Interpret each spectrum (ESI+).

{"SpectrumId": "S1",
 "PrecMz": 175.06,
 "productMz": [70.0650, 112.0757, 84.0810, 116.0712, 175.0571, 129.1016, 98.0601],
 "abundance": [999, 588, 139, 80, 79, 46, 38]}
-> Small ions: 112.0757 C6H10NO+, 70.0650 C4H8N+. Often a marker: 70.0650 (proline immonium); isomers are possible. Elutes at 675 s.

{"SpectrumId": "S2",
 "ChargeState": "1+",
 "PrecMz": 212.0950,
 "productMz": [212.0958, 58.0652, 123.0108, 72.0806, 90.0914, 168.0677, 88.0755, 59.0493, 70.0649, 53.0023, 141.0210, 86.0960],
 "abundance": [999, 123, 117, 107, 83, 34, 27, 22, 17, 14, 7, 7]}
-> Small ions: 90.0914 C4H12NO+, 88.0755 C4H10NO+, 72.0806 C4H10N+, 70.0649 C4H8N+, 59.0493 C3H7O+, 58.0652 C3H8N+. Elutes at 675 s.

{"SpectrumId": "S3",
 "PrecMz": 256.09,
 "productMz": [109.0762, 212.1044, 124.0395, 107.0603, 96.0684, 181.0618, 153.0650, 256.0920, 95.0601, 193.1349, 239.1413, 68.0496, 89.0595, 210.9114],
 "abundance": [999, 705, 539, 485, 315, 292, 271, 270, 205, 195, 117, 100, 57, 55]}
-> Small ions: 95.0601 C5H7N2+, 89.0595 C4H9O2+, 68.0496 C4H6N+. Elutes at 676 s.

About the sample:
Organism or sample type: Homo sapiens
Mass spectrometer: Q Exactive
Clinical group: resistant hypertension patients
Material: urine
Smoking: NonSmoker
Method: pHILIC, Q Exactive, positive mode MS/MS
Extract: chloroform/methanol/water (1:3:1)
Data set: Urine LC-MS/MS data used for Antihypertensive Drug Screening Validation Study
